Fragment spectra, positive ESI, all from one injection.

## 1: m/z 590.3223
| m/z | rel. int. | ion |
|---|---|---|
| 531.2485 | 100 | C27H41NaO7P+ (loss of C3H9N) |
| 104.1072 | 35 | C5H14NO+ |
| 532.2517 | 32 |  |
| 146.9816 | 18 | C2H5NaO4P+ |
| 590.3241 | 12 | C30H50NNaO7P+ (precursor) |
| 367.1949 | 9 |  |
| 550.3304 | 7 |  |
| 184.0724 | 6 |  |
| 385.2762 | 6 |  |
| 533.2581 | 5 |  |
| 503.1856 | 4 |  |
| 407.2504 | 4 | C18H41NaO6P+ |
| 587.3141 | 4 |  |
| 551.3320 | 4 |  |
| 86.0958 | 3 |  |
| 587.8150 | 3 |  |
| 368.1954 | 3 |  |
| 487.2234 | 2 |  |
| 504.1957 | 2 |  |
| 240.0996 | 2 |  |
| 386.2817 | 2 |  |
| 105.1082 | 2 |  |
| 521.1974 | 2 |  |
| 588.3123 | 2 |  |
| 408.2669 | 1 |  |
| 557.7738 | 1 |  |
| 216.9776 | 1 |  |
| 385.1990 | 1 |  |
| 550.2603 | 1 |  |
| 176.9902 | 1 |  |
Assignment: A weak lead: LPC 22:6, C30H50NO7P, [M+Na]+. Eluted at 411 s.

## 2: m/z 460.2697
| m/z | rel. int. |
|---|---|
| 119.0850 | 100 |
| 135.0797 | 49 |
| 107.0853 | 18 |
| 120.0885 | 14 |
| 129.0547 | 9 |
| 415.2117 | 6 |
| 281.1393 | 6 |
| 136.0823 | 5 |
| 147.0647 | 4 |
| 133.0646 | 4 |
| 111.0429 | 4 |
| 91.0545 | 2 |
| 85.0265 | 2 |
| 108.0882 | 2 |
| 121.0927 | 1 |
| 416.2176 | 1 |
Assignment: Small ions: 135.0797 C9H11O+, 129.0547 C6H9O3+, 119.0850 C9H11+, 107.0853 C8H11+. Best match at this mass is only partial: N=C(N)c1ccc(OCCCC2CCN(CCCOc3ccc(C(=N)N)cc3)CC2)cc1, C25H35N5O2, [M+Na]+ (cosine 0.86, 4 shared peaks). Eluted at 378 s.

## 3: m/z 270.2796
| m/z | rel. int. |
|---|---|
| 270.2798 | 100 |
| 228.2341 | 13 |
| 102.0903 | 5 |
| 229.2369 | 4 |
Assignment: Likely formula C17H35NO ([M+H]+, ion C17H36NO+). Eluted at 514 s.

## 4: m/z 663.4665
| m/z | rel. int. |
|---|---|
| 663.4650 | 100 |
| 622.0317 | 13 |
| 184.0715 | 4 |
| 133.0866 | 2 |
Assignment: Ion formula probably C33H68NaO11+. This ion alone may not settle the call. Eluted at 485 s.

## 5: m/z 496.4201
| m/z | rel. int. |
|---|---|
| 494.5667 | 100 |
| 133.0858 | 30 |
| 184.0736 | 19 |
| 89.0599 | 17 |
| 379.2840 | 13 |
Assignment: Ion formula probably C26H58NO7+. Eluted at 517 s.

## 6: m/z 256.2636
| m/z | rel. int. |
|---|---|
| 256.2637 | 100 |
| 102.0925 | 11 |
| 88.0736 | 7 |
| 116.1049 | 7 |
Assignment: Composition C16H34NO+; not identified further. This scan alone may not settle the call. Eluted at 501 s.

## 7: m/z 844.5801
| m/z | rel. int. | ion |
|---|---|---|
| 844.5793 | 100 | C47H84NNaO8P+ (precursor) |
| 184.0731 | 74 |  |
| 447.2978 | 7 | C25H45NaO3P+ |
| 842.6628 | 6 |  |
| 185.0756 | 5 |  |
| 679.4564 | 4 |  |
| 505.3295 | 4 |  |
| 117.0903 | 4 | C6H13O2+ |
| 621.4139 | 4 |  |
| 175.1332 | 3 | C9H19O3+ |
| 157.1013 | 3 | C12H13+ |
| 389.2480 | 3 |  |
| 563.3790 | 3 |  |
| 331.2114 | 2 |  |
| 795.5443 | 2 |  |
| 737.5087 | 2 |  |
| 313.1942 | 2 |  |
| 186.1239 | 2 |  |
| 601.5338 | 2 |  |
| 622.4339 | 1 |  |
| 680.4680 | 1 |  |
| 99.0805 | 1 |  |
| 234.1772 | 1 |  |
| 659.6062 | 1 |  |
| 233.1734 | 1 |  |
| 186.0790 | 1 |  |
| 124.9996 | 1 |  |
| 86.0957 | 1 |  |
| 506.3386 | 1 |  |
| 244.1714 | 1 |  |
| 842.5941 | 1 |  |
| 564.3708 | 1 |  |
| 796.5530 | 1 |  |
| 843.0398 | 1 |  |
| 365.1103 | 1 |  |
| 580.4310 | 1 |  |
Assignment: Ion formula probably C47H84NNaO8P+. This ion alone may not settle the call. Eluted at 631 s.

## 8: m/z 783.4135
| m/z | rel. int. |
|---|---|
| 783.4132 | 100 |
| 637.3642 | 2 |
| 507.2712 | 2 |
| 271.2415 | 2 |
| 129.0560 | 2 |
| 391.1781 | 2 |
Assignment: Ion formula probably C38H64NaO15+. This ion alone may not settle the call. Eluted at 342 s.

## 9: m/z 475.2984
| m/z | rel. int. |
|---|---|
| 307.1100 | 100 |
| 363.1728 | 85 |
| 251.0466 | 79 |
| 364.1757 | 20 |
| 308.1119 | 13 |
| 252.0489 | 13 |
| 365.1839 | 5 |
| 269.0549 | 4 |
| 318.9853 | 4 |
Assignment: Ion formula probably C28H44O4P+. This scan alone may not settle the call. Eluted at 499 s.

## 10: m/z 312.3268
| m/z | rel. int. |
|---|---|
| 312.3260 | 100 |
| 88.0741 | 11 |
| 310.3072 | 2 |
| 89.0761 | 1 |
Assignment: Composition C20H42NO+; not identified further. This scan alone may not settle the call. Eluted at 565 s.

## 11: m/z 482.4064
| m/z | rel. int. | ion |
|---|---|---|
| 133.0847 | 100 |  |
| 283.1731 | 56 | C12H27O7+ |
| 89.0586 | 22 |  |
| 177.1136 | 17 |  |
| 365.1002 | 11 |  |
| 284.1786 | 10 |  |
Assignment: Likely formula C25H52O7 ([M+NH4]+, ion C25H56NO7+). Likely class: Organooxygen compounds. Eluted at 489 s.
Ranked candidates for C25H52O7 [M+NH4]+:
  0.24 CCCCCCCCCCCCCOCCOCCOCCOCCOCCOCCO
  0.08 CCCCCCCCCCCC(C)OCCOCCOCCOCCOCCOCCO (in silico)
  0.68 none of these

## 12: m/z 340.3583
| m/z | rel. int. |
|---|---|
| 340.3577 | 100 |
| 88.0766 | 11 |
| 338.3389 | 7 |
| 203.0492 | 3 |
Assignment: Composition C22H46NO+; not identified further. This scan alone may not settle the call. Eluted at 601 s.

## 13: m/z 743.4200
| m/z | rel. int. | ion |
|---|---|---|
| 271.2430 | 100 |  |
| 129.0538 | 63 | C6H9O3+ |
| 147.0647 | 36 | C6H11O4+ |
| 149.1316 | 35 | C11H17+ |
| 85.0282 | 33 | C4H5O2+ |
| 417.2998 | 33 | C26H41O4+ |
| 399.2919 | 32 |  |
| 269.2259 | 29 | C20H29+ |
| 215.1794 | 28 | C16H23+ |
| 272.2449 | 26 |  |
| 161.1328 | 24 | C12H17+ |
| 381.2789 | 23 | C26H37O2+ |
| 239.0915 | 23 | C12H15O5+ |
| 175.1492 | 22 |  |
| 135.1153 | 21 |  |
| 109.1015 | 19 | C8H13+ |
| 173.1339 | 19 |  |
| 159.1162 | 19 | C12H15+ |
| 123.1163 | 18 | C9H15+ |
| 293.1247 | 18 |  |
| 121.1011 | 17 | C9H13+ |
| 163.1482 | 16 | C12H19+ |
| 147.1146 | 16 |  |
| 289.2524 | 16 | C20H33O+ |
| 107.0850 | 16 | C8H11+ |
| 201.1652 | 15 |  |
| 119.0839 | 15 |  |
| 283.2422 | 14 | C21H31+ |
| 257.1007 | 14 | C12H17O6+ |
| 418.3022 | 14 |  |
| 213.1638 | 13 | C16H21+ |
| 177.1635 | 13 | C13H21+ |
| 275.1126 | 13 | C12H19O7+ |
| 189.1638 | 11 | C14H21+ |
| 203.1784 | 11 | C15H23+ |
| 451.3063 | 11 |  |
Assignment: Likely formula C38H62O14 ([M+H]+, ion C38H63O14+). Likely class: Prenol lipids. Eluted at 341 s.

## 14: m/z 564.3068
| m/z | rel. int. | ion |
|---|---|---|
| 505.2324 | 100 | C25H39NaO7P+ (loss of C3H9N) |
| 506.2338 | 28 |  |
| 104.1063 | 25 | C5H14NO+ |
| 146.9815 | 18 | C2H5NaO4P+ |
| 564.3076 | 11 | C28H48NNaO7P+ (precursor) |
| 341.1792 | 7 |  |
| 507.2394 | 6 |  |
| 86.0961 | 6 | C5H12N+ |
| 184.0719 | 5 |  |
| 524.3171 | 4 |  |
| 359.2595 | 4 |  |
| 461.2083 | 3 |  |
| 477.1639 | 3 |  |
| 176.9943 | 3 |  |
| 131.0862 | 2 |  |
Assignment: Likely the lipid LPC 20:5 (C28H48NO7P, [M+Na]+). Eluted at 393 s.

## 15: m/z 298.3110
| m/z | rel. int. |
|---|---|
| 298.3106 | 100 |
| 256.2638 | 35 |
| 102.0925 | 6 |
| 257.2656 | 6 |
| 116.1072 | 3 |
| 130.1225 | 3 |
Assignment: Composition C19H40NO+; not identified further. Eluted at 556 s.

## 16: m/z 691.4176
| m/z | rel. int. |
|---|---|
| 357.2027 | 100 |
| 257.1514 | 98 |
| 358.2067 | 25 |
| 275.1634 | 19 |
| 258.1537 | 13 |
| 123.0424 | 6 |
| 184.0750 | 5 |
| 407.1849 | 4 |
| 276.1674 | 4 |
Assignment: Ion formula probably C40H60NaO8+. Eluted at 424 s.

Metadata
Source given for the study: food metagenome
Mass spectrometer: maXis
This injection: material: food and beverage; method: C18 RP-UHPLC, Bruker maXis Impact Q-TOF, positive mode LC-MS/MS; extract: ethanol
Title: Global Foodomics dataset 3500
MassIVE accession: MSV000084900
